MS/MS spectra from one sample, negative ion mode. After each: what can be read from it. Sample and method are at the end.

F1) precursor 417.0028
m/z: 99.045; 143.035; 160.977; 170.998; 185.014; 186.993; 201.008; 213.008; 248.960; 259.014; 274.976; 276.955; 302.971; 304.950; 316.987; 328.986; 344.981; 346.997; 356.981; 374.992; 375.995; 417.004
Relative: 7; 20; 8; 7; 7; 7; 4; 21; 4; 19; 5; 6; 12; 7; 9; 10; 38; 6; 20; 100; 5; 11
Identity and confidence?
Precursor loses C2H2O to 374.992, C2H4O2 to 356.981. Low-mass fragments fit 143.035 C6H7O4-, 99.045 C5H7O2-. Energy setting: 27.5.

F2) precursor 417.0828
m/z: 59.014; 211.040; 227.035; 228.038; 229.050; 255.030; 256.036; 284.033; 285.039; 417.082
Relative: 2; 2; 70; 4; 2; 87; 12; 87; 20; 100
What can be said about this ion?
Likely Juglanin, O=c1c(OC2OC(CO)C(O)C2O)c(-c2ccc(O)cc2)oc2cc(O)cc(O)c12 or a close isomer (C20H18O10, [M-H]-). Likely class: Flavonoids. Estimated probability 0.85. Energy setting: 27.5.
Peak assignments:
  227.035 = C13H7O4-
  284.033 = C15H8O6-•
  417.082 = C20H17O10- precursor
Chance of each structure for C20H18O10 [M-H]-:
  20% Juglanin, O=c1c(OC2OC(CO)C(O)C2O)c(-c2ccc(O)cc2)oc2cc(O)cc(O)c12
  14% Kaempferol-3-O-arabinoside, O=c1c(OC2OCC(O)C(O)C2O)c(-c2ccc(O)cc2)oc2cc(O)cc(O)c12
  66% none of these

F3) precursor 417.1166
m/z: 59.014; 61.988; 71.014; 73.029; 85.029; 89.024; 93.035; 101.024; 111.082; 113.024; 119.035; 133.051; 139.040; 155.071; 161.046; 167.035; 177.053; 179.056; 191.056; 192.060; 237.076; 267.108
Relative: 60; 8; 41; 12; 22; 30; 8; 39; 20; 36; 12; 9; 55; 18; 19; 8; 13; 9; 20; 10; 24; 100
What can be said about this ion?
Low-mass fragments fit 161.046 C6H9O5-, 155.071 C8H11O3-, 139.040 C7H7O3-, 133.051 C5H9O4-, 119.035 C4H7O4-, 113.024 C5H5O3-, 111.082 C7H11O-, 101.024 C4H5O3-, 93.035 C6H5O-, 89.024 C3H5O3-, 85.029 C4H5O2-, 73.029 C3H5O2-, 71.014 C3H3O2-, 59.014 C2H3O2-. Energy setting: 27.5.

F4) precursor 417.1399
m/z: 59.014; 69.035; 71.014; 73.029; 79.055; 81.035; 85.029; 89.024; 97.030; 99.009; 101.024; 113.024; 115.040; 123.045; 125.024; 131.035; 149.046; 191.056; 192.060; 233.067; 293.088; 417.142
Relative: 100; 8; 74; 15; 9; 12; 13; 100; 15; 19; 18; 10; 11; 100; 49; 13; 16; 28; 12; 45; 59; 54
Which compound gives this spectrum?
[M-H]- of C18H26O11; a weak lead is COc1ccc(OC2OC(COC3OCC(O)(CO)C3O)C(O)C(O)C2O)cc1 or something close to it. Estimated probability 0.52. Energy setting: 27.5.
Peak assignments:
  59.014 = C2H3O2-
  69.035 = C4H5O-
  71.014 = C3H3O2-
  73.029 = C3H5O2-
  79.055 = C6H7-
  81.035 = C5H5O-
  85.029 = C4H5O2-
  89.024 = C3H5O3-
  97.030 = C5H5O2-
  99.009 = C4H3O3-
  101.024 = C4H5O3-
  113.024 = C5H5O3-
  115.040 = C5H7O3-
  123.045 = C7H7O2-
  125.024 = C6H5O3-
  131.035 = C5H7O4-
  149.046 = C5H9O5-
  191.056 = C7H11O6-
  233.067 = C9H13O7-
  293.088 = C11H17O9-
  417.142 = C18H25O11- precursor
Chance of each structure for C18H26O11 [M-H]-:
  9% COc1ccc(OC2OC(COC3OCC(O)(CO)C3O)C(O)C(O)C2O)cc1
  7% Orcinol 1-O-apiofuranosyl-(1->6)-glucopyranoside, Cc1cc(O)cc(OC2OC(COC3OCC(O)(CO)C3O)C(O)C(O)C2O)c1
  84% none of these

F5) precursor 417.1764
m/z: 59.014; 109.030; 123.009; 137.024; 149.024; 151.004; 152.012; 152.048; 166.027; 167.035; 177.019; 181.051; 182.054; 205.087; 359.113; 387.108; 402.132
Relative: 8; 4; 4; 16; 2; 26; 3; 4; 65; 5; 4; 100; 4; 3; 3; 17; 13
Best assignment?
Best ion formula, uncertain: C19H29O10-. Estimated probability 0.78. Energy setting: 27.5.
Peak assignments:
  59.014 = C2H3O2-
  109.030 = C6H5O2-
  137.024 = C7H5O3-
  166.027 = C8H6O4-•
  167.035 = C8H7O4-
  177.019 = C9H5O4-
  181.051 = C9H9O4-

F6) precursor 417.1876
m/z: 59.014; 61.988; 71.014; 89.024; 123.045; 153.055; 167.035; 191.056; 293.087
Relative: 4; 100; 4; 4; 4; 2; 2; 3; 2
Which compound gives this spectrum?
Tentative formulas, best first: C18H29N2O9- (score 0.79, explains 96%). If C18H29N2O9-: fragment formulas: 123.045 C7H7O2-, 59.014 C2H3O2-. Energy setting: 27.5.

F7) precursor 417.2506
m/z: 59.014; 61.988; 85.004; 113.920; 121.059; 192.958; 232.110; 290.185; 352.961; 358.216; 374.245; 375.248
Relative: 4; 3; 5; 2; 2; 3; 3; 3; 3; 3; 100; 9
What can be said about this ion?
Precursor loses HNCO to 374.245. Tentative formulas, best first: C22H33N4O4- (score 0.37, explains 64%). Energy setting: 27.5.

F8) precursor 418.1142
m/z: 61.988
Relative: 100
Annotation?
Tentative formulas, best first: C20H20NO9- (score 0.84, explains 68%). Energy setting: 27.5.

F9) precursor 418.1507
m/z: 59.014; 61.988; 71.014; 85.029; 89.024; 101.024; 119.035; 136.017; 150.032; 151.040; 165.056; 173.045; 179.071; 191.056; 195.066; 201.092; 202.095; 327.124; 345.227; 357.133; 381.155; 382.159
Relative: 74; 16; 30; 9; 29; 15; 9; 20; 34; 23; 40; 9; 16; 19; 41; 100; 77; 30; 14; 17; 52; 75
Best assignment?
Best ion formula, uncertain: C21H24NO8-. Estimated probability 0.82. Energy setting: 27.5.
Peak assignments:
  59.014 = C2H3O2-
  71.014 = C3H3O2-
  85.029 = C4H5O2-
  89.024 = C3H5O3-
  101.024 = C4H5O3-
  119.035 = C4H7O4-
  136.017 = C7H4O3-•
  150.032 = C8H6O3-•
  151.040 = C8H7O3-
  165.056 = C9H9O3-
  173.045 = C7H9O5-
  179.071 = C10H11O3-
  191.056 = C7H11O6-
  195.066 = C10H11O4-
  201.092 = C13H13O2-
  327.124 = C19H19O5-

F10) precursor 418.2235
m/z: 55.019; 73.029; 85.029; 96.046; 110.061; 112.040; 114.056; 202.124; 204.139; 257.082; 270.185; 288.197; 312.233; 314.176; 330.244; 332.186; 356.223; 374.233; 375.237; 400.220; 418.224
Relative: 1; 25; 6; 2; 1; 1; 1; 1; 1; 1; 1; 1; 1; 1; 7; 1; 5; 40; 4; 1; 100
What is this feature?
Best ion formula, uncertain: C23H32NO6-. Estimated probability 0.88. Energy setting: 27.5.
Peak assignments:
  73.029 = C3H5O2-
  85.029 = C4H5O2-
  96.046 = C5H6NO-
  330.244 = C21H32NO2-
  356.223 = C22H30NO3-
  374.233 = C22H32NO4-
  418.224 = C23H32NO6- precursor

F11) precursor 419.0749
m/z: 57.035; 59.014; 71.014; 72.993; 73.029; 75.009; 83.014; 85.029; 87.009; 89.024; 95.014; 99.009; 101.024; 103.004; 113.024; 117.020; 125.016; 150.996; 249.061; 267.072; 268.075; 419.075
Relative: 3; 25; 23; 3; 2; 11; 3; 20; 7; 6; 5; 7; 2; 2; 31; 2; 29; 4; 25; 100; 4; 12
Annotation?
Best ion formula, uncertain: C17H20ClO10-. Estimated probability 0.67. Energy setting: 27.5.
Peak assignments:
  59.014 = C2H3O2-
  71.014 = C3H3O2-
  75.009 = C2H3O3-
  85.029 = C4H5O2-
  87.009 = C3H3O3-
  89.024 = C3H5O3-
  95.014 = C5H3O2-
  99.009 = C4H3O3-
  113.024 = C5H5O3-
  125.016 = C7H6Cl-
  150.996 = C8H4ClO-
  249.061 = C9H13O8-
  267.072 = C9H15O9-
  419.075 = C17H20ClO10- precursor

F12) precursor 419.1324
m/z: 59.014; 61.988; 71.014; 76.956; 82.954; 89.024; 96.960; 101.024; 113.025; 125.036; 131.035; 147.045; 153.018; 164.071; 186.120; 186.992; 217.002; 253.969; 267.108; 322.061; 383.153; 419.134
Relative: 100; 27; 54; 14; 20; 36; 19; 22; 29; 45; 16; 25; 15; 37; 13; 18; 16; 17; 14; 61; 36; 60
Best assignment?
Low-mass fragments fit 125.036 C5H5N2O2-, 113.025 C5H5O3-, 101.024 C4H5O3-, 89.024 C3H5O3-, 71.014 C3H3O2-, 59.014 C2H3O2-. Energy setting: 27.5.

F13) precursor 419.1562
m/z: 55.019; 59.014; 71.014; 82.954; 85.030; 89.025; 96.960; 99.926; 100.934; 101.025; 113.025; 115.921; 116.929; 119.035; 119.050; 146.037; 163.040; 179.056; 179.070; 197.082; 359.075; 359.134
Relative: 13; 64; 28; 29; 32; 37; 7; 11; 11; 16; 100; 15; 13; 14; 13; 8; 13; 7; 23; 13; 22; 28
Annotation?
Best ion formula, uncertain: C18H27O11-. Estimated probability 0.79. Energy setting: 27.5.
Peak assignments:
  55.019 = C3H3O-
  59.014 = C2H3O2-
  71.014 = C3H3O2-
  85.030 = C4H5O2-
  89.025 = C3H5O3-
  101.025 = C4H5O3-
  113.025 = C5H5O3-
  119.035 = C4H7O4-
  119.050 = C8H7O-
  163.040 = C9H7O3-
  179.056 = C6H11O6-
  197.082 = C10H13O4-
  359.134 = C16H23O9-

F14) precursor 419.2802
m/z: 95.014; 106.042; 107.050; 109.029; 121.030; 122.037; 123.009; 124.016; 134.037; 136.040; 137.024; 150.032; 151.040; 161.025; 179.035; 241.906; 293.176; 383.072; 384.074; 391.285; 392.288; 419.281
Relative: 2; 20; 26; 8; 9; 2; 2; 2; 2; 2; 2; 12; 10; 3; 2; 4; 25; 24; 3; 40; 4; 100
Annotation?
Likely formula C25H40O5 ([M-H]-, ion C25H39O5-). Estimated probability 0.85. Energy setting: 27.5.
Peak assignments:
  95.014 = C5H3O2-
  106.042 = C7H6O-•
  107.050 = C7H7O-
  109.029 = C6H5O2-
  121.030 = C7H5O2-
  137.024 = C7H5O3-
  150.032 = C8H6O3-•
  151.040 = C8H7O3-
  161.025 = C9H5O3-
  179.035 = C9H7O4-
  293.176 = C17H25O4-
  391.285 = C24H39O4-
  419.281 = C25H39O5- precursor

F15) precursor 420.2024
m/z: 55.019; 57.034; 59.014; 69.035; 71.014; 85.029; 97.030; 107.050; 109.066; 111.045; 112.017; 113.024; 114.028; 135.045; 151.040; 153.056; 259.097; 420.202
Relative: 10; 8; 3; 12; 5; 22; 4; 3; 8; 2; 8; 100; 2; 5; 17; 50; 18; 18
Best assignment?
Best ion formula, uncertain: C22H30NO7-. Estimated probability 0.64. Energy setting: 27.5.
Peak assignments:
  55.019 = C3H3O-
  57.034 = C3H5O-
  69.035 = C4H5O-
  71.014 = C3H3O2-
  85.029 = C4H5O2-
  97.030 = C5H5O2-
  109.066 = C7H9O-
  113.024 = C5H5O3-
  135.045 = C8H7O2-
  151.040 = C8H7O3-
  153.056 = C8H9O3-
  259.097 = C15H15O4-
  420.202 = C22H30NO7- precursor

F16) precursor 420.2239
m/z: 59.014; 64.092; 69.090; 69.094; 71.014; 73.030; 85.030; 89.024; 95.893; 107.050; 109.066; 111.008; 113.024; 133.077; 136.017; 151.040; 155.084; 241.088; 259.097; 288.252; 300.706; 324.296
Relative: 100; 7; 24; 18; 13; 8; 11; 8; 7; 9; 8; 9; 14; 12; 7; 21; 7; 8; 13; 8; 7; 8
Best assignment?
Best ion formula, uncertain: C19H34NO9-. Estimated probability 0.60. Energy setting: 27.5.
Peak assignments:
  59.014 = C2H3O2-
  71.014 = C3H3O2-
  73.030 = C3H5O2-
  85.030 = C4H5O2-
  89.024 = C3H5O3-
  107.050 = C7H7O-
  109.066 = C7H9O-
  111.008 = C5H3O3-
  113.024 = C5H5O3-
  151.040 = C8H7O3-

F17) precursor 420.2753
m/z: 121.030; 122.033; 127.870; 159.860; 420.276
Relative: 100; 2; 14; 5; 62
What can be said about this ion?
Best ion formula, uncertain: C24H38NO5-. Estimated probability 0.71. Energy setting: 27.5.
Peak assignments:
  121.030 = C7H5O2-
  420.276 = C24H38NO5- precursor

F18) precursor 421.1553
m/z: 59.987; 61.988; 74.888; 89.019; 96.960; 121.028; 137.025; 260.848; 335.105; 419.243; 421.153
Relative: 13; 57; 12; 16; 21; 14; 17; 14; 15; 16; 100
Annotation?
Tentative formulas, best first: C19H25N4O5S- (score 0.26, explains 47%). Energy setting: 27.5.

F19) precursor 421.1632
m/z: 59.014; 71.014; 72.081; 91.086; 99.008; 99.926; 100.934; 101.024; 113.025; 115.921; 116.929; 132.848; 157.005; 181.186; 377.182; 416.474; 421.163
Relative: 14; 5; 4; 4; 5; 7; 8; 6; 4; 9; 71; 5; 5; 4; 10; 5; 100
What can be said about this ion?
Low-mass fragments fit 113.025 C5H5O3-, 101.024 C4H5O3-, 99.008 C4H3O3-, 71.014 C3H3O2-, 59.014 C2H3O2-. Energy setting: 27.5.

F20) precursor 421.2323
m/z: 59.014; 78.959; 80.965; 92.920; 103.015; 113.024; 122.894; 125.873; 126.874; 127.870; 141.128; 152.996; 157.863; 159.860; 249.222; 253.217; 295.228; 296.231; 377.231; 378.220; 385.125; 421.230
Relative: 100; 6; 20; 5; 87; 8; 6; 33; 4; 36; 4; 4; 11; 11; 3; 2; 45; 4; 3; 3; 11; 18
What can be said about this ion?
Low-mass fragments fit 113.024 C5H5O3-, 59.014 C2H3O2-. Energy setting: 27.5.

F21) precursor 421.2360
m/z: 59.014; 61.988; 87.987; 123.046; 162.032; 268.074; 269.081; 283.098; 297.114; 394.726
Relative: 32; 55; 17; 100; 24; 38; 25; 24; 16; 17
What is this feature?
Low-mass fragments fit 123.046 C7H7O2-, 59.014 C2H3O2-. Energy setting: 27.5.

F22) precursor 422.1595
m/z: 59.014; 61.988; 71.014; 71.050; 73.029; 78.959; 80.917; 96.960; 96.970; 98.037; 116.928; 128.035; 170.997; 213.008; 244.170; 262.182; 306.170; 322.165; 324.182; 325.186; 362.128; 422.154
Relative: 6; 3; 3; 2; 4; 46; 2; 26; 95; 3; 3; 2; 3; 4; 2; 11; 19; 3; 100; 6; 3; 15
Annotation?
Precursor loses H3PO4 to 324.182. Low-mass fragments fit 59.014 C2H3O2-. Energy setting: 27.5.

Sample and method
Species named by the depositors: Stemona japonica
Mass spectrometer: Q Exactive
Data set: Reference metabolome of Stemona japonica, several tissues, redundant spectra removed
